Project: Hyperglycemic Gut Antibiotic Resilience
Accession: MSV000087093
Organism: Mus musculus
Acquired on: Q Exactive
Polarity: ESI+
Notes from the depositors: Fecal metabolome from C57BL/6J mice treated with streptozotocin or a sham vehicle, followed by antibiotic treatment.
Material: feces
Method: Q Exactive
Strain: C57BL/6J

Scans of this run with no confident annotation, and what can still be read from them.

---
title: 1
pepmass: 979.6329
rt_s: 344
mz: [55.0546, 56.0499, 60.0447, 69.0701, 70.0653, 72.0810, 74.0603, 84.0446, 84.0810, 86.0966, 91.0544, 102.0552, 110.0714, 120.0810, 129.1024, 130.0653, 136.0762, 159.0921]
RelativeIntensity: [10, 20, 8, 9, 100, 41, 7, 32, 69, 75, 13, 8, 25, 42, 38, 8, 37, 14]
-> Fragments with one fitting formula: 159.0921 C10H11N2+, 136.0762 C8H10NO+, 130.0653 C9H8N+, 120.0810 C8H10N+, 110.0714 C5H8N3+, 102.0552 C4H8NO2+, 91.0544 C7H7+, 86.0966 C5H12N+, 84.0810 C5H10N+, 84.0446 C4H6NO+, 74.0603 C3H8NO+, 72.0810 C4H10N+, 70.0653 C4H8N+, 69.0701 C5H9+, 60.0447 C2H6NO+, 56.0499 C3H6N+, 55.0546 C4H7+.

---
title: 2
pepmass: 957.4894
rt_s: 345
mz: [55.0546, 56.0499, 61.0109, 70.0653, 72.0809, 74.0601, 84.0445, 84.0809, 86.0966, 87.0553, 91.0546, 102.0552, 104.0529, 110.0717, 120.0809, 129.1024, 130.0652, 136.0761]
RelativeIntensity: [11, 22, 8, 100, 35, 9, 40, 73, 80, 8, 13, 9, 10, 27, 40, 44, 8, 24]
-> Fragments with one fitting formula: 136.0761 C8H10NO+, 130.0652 C9H8N+, 120.0809 C8H10N+, 102.0552 C4H8NO2+, 91.0546 C7H7+, 87.0553 C3H7N2O+, 86.0966 C5H12N+, 84.0809 C5H10N+, 84.0445 C4H6NO+, 74.0601 C3H8NO+, 72.0809 C4H10N+, 70.0653 C4H8N+, 56.0499 C3H6N+, 55.0546 C4H7+.

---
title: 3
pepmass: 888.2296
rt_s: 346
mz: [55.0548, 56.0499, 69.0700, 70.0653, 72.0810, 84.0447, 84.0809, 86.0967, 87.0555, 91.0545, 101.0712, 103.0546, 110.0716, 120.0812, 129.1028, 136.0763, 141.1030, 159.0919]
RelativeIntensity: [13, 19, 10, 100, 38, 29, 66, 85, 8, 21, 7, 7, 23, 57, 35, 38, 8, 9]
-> Fragments with one fitting formula: 159.0919 C10H11N2+, 141.1030 C7H13N2O+, 136.0763 C8H10NO+, 129.1028 C6H13N2O+, 120.0812 C8H10N+, 103.0546 C8H7+, 101.0712 C4H9N2O+, 91.0545 C7H7+, 87.0555 C3H7N2O+, 86.0967 C5H12N+, 84.0809 C5H10N+, 84.0447 C4H6NO+, 72.0810 C4H10N+, 70.0653 C4H8N+, 69.0700 C5H9+, 56.0499 C3H6N+, 55.0548 C4H7+.

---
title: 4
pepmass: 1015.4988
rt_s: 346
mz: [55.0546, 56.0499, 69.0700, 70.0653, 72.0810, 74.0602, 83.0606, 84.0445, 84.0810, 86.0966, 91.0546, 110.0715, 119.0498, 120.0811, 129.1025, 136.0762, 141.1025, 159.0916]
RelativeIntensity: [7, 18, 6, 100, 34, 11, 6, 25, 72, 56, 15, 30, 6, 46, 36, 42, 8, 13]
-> Fragments with one fitting formula: 159.0916 C10H11N2+, 136.0762 C8H10NO+, 120.0811 C8H10N+, 91.0546 C7H7+, 86.0966 C5H12N+, 84.0810 C5H10N+, 84.0445 C4H6NO+, 83.0606 C4H7N2+, 74.0602 C3H8NO+, 72.0810 C4H10N+, 70.0653 C4H8N+, 69.0700 C5H9+, 56.0499 C3H6N+, 55.0546 C4H7+.

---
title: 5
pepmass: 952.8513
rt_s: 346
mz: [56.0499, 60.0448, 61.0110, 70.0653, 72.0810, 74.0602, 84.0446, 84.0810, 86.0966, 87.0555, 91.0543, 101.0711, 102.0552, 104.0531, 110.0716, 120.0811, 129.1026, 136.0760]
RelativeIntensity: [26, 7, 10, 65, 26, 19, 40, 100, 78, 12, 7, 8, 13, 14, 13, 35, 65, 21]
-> Fragments with one fitting formula: 136.0760 C8H10NO+, 129.1026 C6H13N2O+, 120.0811 C8H10N+, 102.0552 C4H8NO2+, 101.0711 C4H9N2O+, 91.0543 C7H7+, 87.0555 C3H7N2O+, 86.0966 C5H12N+, 84.0810 C5H10N+, 84.0446 C4H6NO+, 74.0602 C3H8NO+, 72.0810 C4H10N+, 70.0653 C4H8N+, 60.0448 C2H6NO+, 56.0499 C3H6N+.

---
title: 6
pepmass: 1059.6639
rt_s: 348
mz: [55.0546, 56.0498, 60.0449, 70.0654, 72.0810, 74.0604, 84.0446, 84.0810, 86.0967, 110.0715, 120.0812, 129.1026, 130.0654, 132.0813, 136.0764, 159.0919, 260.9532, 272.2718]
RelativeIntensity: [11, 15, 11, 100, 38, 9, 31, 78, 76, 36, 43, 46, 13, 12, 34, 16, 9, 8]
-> Fragments with one fitting formula: 159.0919 C10H11N2+, 136.0764 C8H10NO+, 132.0813 C9H10N+, 130.0654 C9H8N+, 129.1026 C6H13N2O+, 120.0812 C8H10N+, 86.0967 C5H12N+, 84.0810 C5H10N+, 84.0446 C4H6NO+, 74.0604 C3H8NO+, 72.0810 C4H10N+, 70.0654 C4H8N+, 60.0449 C2H6NO+, 56.0498 C3H6N+, 55.0546 C4H7+.

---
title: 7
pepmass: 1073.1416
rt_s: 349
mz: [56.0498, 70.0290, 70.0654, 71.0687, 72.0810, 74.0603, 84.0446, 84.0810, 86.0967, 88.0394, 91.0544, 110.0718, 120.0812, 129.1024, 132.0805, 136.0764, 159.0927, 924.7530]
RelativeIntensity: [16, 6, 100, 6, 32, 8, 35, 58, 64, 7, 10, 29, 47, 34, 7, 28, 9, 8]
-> Fragments with one fitting formula: 136.0764 C8H10NO+, 132.0805 C9H10N+, 120.0812 C8H10N+, 91.0544 C7H7+, 88.0394 C3H6NO2+, 86.0967 C5H12N+, 84.0810 C5H10N+, 84.0446 C4H6NO+, 74.0603 C3H8NO+, 72.0810 C4H10N+, 70.0654 C4H8N+, 70.0290 C3H4NO+, 56.0498 C3H6N+.

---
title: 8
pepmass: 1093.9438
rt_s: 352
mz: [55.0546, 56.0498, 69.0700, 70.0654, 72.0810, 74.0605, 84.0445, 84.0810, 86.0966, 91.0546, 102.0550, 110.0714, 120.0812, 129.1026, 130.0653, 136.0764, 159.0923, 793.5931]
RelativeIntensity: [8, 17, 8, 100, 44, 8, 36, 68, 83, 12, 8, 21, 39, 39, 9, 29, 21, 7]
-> Fragments with one fitting formula: 159.0923 C10H11N2+, 136.0764 C8H10NO+, 130.0653 C9H8N+, 129.1026 C6H13N2O+, 120.0812 C8H10N+, 110.0714 C5H8N3+, 102.0550 C4H8NO2+, 91.0546 C7H7+, 86.0966 C5H12N+, 84.0810 C5H10N+, 84.0445 C4H6NO+, 74.0605 C3H8NO+, 72.0810 C4H10N+, 70.0654 C4H8N+, 69.0700 C5H9+, 56.0498 C3H6N+, 55.0546 C4H7+.

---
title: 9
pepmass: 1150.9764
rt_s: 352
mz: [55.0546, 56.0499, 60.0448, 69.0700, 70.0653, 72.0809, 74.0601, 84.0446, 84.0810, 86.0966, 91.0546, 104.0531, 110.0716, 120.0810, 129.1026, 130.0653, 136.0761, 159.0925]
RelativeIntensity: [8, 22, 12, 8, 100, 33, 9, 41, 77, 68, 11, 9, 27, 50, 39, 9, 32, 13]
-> Fragments with one fitting formula: 159.0925 C10H11N2+, 136.0761 C8H10NO+, 130.0653 C9H8N+, 129.1026 C6H13N2O+, 120.0810 C8H10N+, 91.0546 C7H7+, 86.0966 C5H12N+, 84.0810 C5H10N+, 84.0446 C4H6NO+, 74.0601 C3H8NO+, 72.0809 C4H10N+, 70.0653 C4H8N+, 69.0700 C5H9+, 60.0448 C2H6NO+, 56.0499 C3H6N+, 55.0546 C4H7+.

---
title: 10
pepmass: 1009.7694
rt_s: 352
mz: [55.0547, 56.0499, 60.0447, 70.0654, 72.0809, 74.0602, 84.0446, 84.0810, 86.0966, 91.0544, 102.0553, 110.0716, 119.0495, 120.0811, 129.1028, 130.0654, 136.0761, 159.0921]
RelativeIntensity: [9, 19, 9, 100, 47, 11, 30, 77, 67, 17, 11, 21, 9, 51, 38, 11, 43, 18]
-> Fragments with one fitting formula: 159.0921 C10H11N2+, 136.0761 C8H10NO+, 130.0654 C9H8N+, 129.1028 C6H13N2O+, 120.0811 C8H10N+, 102.0553 C4H8NO2+, 91.0544 C7H7+, 86.0966 C5H12N+, 84.0810 C5H10N+, 84.0446 C4H6NO+, 74.0602 C3H8NO+, 72.0809 C4H10N+, 70.0654 C4H8N+, 60.0447 C2H6NO+, 56.0499 C3H6N+, 55.0547 C4H7+.

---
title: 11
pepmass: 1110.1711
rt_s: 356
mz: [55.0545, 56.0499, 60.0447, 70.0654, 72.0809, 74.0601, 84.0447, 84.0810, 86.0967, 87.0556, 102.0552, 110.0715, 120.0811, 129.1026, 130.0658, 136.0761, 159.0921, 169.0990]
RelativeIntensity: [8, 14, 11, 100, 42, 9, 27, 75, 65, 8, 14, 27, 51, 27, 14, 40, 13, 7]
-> Fragments with one fitting formula: 159.0921 C10H11N2+, 136.0761 C8H10NO+, 130.0658 C9H8N+, 129.1026 C6H13N2O+, 120.0811 C8H10N+, 110.0715 C5H8N3+, 102.0552 C4H8NO2+, 87.0556 C3H7N2O+, 86.0967 C5H12N+, 84.0810 C5H10N+, 84.0447 C4H6NO+, 74.0601 C3H8NO+, 72.0809 C4H10N+, 70.0654 C4H8N+, 60.0447 C2H6NO+, 56.0499 C3H6N+, 55.0545 C4H7+.

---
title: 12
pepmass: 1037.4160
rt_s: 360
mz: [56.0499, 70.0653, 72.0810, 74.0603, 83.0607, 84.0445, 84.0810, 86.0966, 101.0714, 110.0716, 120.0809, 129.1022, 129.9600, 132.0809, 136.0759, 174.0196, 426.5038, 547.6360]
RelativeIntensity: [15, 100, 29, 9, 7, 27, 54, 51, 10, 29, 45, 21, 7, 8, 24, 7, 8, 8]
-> Fragments with one fitting formula: 132.0809 C9H10N+, 120.0809 C8H10N+, 101.0714 C4H9N2O+, 86.0966 C5H12N+, 84.0810 C5H10N+, 84.0445 C4H6NO+, 83.0607 C4H7N2+, 74.0603 C3H8NO+, 72.0810 C4H10N+, 70.0653 C4H8N+, 56.0499 C3H6N+.

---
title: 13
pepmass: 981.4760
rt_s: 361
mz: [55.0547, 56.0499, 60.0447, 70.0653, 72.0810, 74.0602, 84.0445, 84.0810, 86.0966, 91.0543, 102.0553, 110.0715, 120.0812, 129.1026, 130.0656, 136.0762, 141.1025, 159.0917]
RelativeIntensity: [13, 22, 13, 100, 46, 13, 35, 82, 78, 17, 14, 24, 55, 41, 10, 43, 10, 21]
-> Fragments with one fitting formula: 159.0917 C10H11N2+, 136.0762 C8H10NO+, 130.0656 C9H8N+, 129.1026 C6H13N2O+, 120.0812 C8H10N+, 110.0715 C5H8N3+, 102.0553 C4H8NO2+, 91.0543 C7H7+, 86.0966 C5H12N+, 84.0810 C5H10N+, 84.0445 C4H6NO+, 74.0602 C3H8NO+, 72.0810 C4H10N+, 70.0653 C4H8N+, 60.0447 C2H6NO+, 56.0499 C3H6N+, 55.0547 C4H7+.

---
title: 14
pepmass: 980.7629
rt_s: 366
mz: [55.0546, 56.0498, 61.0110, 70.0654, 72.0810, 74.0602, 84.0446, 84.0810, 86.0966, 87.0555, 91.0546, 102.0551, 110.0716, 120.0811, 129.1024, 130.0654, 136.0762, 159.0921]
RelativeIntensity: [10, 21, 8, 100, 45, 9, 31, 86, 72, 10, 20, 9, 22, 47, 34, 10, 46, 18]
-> Fragments with one fitting formula: 159.0921 C10H11N2+, 136.0762 C8H10NO+, 130.0654 C9H8N+, 120.0811 C8H10N+, 102.0551 C4H8NO2+, 91.0546 C7H7+, 87.0555 C3H7N2O+, 86.0966 C5H12N+, 84.0810 C5H10N+, 84.0446 C4H6NO+, 74.0602 C3H8NO+, 72.0810 C4H10N+, 70.0654 C4H8N+, 56.0498 C3H6N+, 55.0546 C4H7+.

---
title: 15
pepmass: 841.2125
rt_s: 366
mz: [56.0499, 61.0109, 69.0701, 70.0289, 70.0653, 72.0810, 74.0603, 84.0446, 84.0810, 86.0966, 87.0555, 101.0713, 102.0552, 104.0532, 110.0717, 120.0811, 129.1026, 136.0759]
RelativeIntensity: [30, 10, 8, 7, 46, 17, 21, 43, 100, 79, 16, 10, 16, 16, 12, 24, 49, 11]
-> Fragments with one fitting formula: 129.1026 C6H13N2O+, 120.0811 C8H10N+, 102.0552 C4H8NO2+, 101.0713 C4H9N2O+, 87.0555 C3H7N2O+, 86.0966 C5H12N+, 84.0810 C5H10N+, 84.0446 C4H6NO+, 74.0603 C3H8NO+, 72.0810 C4H10N+, 70.0653 C4H8N+, 70.0289 C3H4NO+, 69.0701 C5H9+, 56.0499 C3H6N+.

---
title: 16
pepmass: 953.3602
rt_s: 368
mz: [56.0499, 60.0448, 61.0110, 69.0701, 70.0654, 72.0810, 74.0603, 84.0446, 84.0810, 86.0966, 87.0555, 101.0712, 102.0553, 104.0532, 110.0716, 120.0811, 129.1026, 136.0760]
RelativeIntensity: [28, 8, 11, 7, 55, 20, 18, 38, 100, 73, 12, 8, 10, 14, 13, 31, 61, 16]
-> Fragments with one fitting formula: 136.0760 C8H10NO+, 129.1026 C6H13N2O+, 120.0811 C8H10N+, 102.0553 C4H8NO2+, 101.0712 C4H9N2O+, 87.0555 C3H7N2O+, 86.0966 C5H12N+, 84.0810 C5H10N+, 84.0446 C4H6NO+, 74.0603 C3H8NO+, 72.0810 C4H10N+, 70.0654 C4H8N+, 69.0701 C5H9+, 60.0448 C2H6NO+, 56.0499 C3H6N+.

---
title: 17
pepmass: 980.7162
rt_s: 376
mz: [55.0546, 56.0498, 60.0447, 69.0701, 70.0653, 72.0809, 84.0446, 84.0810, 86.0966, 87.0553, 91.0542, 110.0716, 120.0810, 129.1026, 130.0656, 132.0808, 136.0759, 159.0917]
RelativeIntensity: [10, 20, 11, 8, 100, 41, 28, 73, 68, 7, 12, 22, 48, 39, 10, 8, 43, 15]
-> Fragments with one fitting formula: 159.0917 C10H11N2+, 132.0808 C9H10N+, 130.0656 C9H8N+, 129.1026 C6H13N2O+, 120.0810 C8H10N+, 91.0542 C7H7+, 87.0553 C3H7N2O+, 86.0966 C5H12N+, 84.0810 C5H10N+, 84.0446 C4H6NO+, 72.0809 C4H10N+, 70.0653 C4H8N+, 69.0701 C5H9+, 60.0447 C2H6NO+, 56.0498 C3H6N+, 55.0546 C4H7+.

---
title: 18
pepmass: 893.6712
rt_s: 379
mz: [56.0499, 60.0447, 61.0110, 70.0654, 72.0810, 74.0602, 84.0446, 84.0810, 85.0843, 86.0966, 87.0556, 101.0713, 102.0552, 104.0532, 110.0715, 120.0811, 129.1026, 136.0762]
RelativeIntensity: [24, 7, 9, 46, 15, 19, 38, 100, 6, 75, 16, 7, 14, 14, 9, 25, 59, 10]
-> Fragments with one fitting formula: 136.0762 C8H10NO+, 129.1026 C6H13N2O+, 120.0811 C8H10N+, 110.0715 C5H8N3+, 102.0552 C4H8NO2+, 101.0713 C4H9N2O+, 87.0556 C3H7N2O+, 86.0966 C5H12N+, 84.0810 C5H10N+, 84.0446 C4H6NO+, 74.0602 C3H8NO+, 72.0810 C4H10N+, 70.0654 C4H8N+, 60.0447 C2H6NO+, 56.0499 C3H6N+.

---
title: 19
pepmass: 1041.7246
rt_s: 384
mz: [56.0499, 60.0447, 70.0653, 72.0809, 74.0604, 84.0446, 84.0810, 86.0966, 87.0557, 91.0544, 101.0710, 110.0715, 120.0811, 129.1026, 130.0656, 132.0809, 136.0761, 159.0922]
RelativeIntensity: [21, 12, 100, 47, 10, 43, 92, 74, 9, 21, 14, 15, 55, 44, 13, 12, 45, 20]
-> Fragments with one fitting formula: 159.0922 C10H11N2+, 136.0761 C8H10NO+, 132.0809 C9H10N+, 130.0656 C9H8N+, 129.1026 C6H13N2O+, 120.0811 C8H10N+, 101.0710 C4H9N2O+, 91.0544 C7H7+, 87.0557 C3H7N2O+, 86.0966 C5H12N+, 84.0810 C5H10N+, 84.0446 C4H6NO+, 74.0604 C3H8NO+, 72.0809 C4H10N+, 70.0653 C4H8N+, 60.0447 C2H6NO+, 56.0499 C3H6N+.

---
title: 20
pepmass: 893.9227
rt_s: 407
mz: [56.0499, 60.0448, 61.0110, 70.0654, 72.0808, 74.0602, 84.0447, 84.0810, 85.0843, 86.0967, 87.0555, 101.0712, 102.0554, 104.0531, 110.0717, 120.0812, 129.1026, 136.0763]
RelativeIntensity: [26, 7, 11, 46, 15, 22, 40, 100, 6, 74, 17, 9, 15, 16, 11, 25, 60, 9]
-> Fragments with one fitting formula: 136.0763 C8H10NO+, 129.1026 C6H13N2O+, 120.0812 C8H10N+, 102.0554 C4H8NO2+, 101.0712 C4H9N2O+, 87.0555 C3H7N2O+, 86.0967 C5H12N+, 84.0810 C5H10N+, 84.0447 C4H6NO+, 74.0602 C3H8NO+, 72.0808 C4H10N+, 70.0654 C4H8N+, 60.0448 C2H6NO+, 56.0499 C3H6N+.

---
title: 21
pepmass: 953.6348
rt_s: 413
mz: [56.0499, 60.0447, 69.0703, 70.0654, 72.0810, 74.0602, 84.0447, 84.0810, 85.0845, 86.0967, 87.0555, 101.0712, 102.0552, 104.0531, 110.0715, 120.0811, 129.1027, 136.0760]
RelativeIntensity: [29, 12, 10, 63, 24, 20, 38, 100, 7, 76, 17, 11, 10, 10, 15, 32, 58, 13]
ion: ["C3H6N+", "C2H6NO+", "C5H9+", "C4H8N+", "C4H10N+", "C3H8NO+", "C4H6NO+", "C5H10N+", null, "C5H12N+", "C3H7N2O+", "C4H9N2O+", "C4H8NO2+", null, null, "C8H10N+", "C6H13N2O+", "C8H10NO+"]
-> Probably LPC O-15:1, C23H48NO6P, as [2M+Na]+. This ion alone may not settle the call. Estimated probability 0.73.

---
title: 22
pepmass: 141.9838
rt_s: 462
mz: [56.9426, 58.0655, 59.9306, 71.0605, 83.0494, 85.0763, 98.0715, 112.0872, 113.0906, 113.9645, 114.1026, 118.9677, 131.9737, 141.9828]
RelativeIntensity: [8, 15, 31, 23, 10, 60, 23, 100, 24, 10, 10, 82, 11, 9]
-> Unassigned.

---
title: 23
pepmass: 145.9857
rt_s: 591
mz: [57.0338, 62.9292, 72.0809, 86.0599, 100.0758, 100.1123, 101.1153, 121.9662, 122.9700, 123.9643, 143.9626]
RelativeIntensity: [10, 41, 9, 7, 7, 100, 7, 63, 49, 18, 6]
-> Not annotated.
